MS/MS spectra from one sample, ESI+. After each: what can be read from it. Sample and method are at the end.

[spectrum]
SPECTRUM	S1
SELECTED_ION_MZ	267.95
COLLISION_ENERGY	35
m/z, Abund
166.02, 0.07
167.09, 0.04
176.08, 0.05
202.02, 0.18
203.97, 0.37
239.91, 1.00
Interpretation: Likely inorganic or metal-containing ion. This scan alone may not settle the call. Confidence 0.78. Retention 56.3 min.

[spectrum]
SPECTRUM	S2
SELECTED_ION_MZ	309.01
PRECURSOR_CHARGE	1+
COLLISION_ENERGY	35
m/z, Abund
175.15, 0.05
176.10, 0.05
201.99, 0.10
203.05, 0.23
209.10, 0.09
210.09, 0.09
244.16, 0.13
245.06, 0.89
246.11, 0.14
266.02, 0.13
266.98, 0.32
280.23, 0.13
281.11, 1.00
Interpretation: Likely inorganic or metal-containing ion. This scan alone may not settle the call. Confidence 0.78. Retention 56.2 min.

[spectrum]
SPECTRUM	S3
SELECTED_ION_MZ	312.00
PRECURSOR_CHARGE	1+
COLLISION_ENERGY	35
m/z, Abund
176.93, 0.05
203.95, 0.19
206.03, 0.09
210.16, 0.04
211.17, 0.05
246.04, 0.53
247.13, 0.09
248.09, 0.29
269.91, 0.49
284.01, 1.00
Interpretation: Likely inorganic or metal-containing ion. This scan alone may not settle the call. Confidence 0.78. Retention 56.3 min.

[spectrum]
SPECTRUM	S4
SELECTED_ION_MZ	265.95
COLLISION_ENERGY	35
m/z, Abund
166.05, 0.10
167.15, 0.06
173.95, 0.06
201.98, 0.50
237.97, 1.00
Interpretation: Likely inorganic or metal-containing ion. This scan alone may not settle the call. Confidence 0.78. Retention 56.3 min.

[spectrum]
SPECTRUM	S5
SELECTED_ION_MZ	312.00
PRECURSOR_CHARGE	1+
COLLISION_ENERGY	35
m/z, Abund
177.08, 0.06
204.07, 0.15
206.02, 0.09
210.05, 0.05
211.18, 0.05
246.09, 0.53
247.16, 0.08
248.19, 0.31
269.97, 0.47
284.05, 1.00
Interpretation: Likely inorganic or metal-containing ion. This scan alone may not settle the call. Confidence 0.78. Retention 56.2 min.

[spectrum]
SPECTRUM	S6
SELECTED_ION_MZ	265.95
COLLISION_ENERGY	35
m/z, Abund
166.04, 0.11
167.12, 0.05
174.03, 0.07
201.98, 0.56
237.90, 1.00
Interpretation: Likely inorganic or metal-containing ion. This scan alone may not settle the call. Confidence 0.78. Retention 56.3 min.

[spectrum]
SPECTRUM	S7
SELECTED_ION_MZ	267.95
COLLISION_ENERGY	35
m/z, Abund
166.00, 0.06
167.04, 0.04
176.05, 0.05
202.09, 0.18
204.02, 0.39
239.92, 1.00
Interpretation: Likely inorganic or metal-containing ion. This scan alone may not settle the call. Confidence 0.78. Retention 56.2 min.

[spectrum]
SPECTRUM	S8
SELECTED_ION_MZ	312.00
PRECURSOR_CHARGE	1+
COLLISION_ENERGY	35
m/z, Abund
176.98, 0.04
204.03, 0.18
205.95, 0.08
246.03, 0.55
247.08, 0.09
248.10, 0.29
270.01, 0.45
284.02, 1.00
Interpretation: Likely inorganic or metal-containing ion. This scan alone may not settle the call. Confidence 0.78. Retention 56.3 min.

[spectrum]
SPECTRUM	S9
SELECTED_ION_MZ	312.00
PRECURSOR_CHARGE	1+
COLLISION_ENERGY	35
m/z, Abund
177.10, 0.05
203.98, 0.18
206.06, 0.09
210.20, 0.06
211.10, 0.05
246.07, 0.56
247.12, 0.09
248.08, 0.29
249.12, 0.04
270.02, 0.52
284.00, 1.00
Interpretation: Likely inorganic or metal-containing ion. This scan alone may not settle the call. Confidence 0.78. Retention 56.2 min.

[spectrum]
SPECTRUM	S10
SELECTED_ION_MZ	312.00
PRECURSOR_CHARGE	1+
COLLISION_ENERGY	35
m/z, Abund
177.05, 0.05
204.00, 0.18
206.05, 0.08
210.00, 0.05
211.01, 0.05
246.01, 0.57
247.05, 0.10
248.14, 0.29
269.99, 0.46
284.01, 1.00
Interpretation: Likely inorganic or metal-containing ion. This scan alone may not settle the call. Confidence 0.78. Retention 56.4 min.

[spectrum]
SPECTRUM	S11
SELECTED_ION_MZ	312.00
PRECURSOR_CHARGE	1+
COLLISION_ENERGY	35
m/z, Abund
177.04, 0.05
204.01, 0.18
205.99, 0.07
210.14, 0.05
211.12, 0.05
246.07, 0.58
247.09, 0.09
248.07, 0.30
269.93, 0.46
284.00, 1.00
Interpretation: Likely inorganic or metal-containing ion. This scan alone may not settle the call. Confidence 0.78. Retention 56.3 min.

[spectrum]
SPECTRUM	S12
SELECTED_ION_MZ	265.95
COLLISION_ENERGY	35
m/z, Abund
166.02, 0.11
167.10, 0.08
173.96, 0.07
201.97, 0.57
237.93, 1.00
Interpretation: Likely inorganic or metal-containing ion. This scan alone may not settle the call. Confidence 0.77. Retention 56.2 min.

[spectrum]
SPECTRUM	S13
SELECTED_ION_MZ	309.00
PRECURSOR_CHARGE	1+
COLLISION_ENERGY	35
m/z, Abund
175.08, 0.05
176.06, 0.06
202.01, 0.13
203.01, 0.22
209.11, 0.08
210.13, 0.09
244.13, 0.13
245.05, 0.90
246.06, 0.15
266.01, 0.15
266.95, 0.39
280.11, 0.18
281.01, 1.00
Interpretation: Likely inorganic or metal-containing ion. This scan alone may not settle the call. Confidence 0.78. Retention 56.3 min.

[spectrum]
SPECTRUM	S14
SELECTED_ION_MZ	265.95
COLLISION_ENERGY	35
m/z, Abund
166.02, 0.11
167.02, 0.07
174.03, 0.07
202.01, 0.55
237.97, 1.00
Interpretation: Likely inorganic or metal-containing ion. This scan alone may not settle the call. Confidence 0.78. Retention 56.3 min.

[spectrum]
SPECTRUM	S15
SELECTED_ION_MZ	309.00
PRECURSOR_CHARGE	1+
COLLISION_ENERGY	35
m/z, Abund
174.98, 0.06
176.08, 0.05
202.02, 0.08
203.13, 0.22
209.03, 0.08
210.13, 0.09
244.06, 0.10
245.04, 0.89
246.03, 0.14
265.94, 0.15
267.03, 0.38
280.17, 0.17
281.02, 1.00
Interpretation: Likely inorganic or metal-containing ion. This scan alone may not settle the call. Confidence 0.78. Retention 56.3 min.

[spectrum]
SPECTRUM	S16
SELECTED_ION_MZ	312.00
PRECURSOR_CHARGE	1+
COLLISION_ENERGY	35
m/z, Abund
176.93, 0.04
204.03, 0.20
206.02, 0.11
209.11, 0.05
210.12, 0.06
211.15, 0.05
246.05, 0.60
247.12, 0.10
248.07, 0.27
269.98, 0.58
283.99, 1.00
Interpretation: Likely inorganic or metal-containing ion. This scan alone may not settle the call. Confidence 0.78. Retention 56.3 min.

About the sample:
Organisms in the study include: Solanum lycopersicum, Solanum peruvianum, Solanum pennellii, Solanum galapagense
MS platform: LTQ-FT (Thermo Fisher Scientific)
Sample metadata: tissue: fruit; cultivar: LA0372; organism: Solanum peruvianum
Dataset: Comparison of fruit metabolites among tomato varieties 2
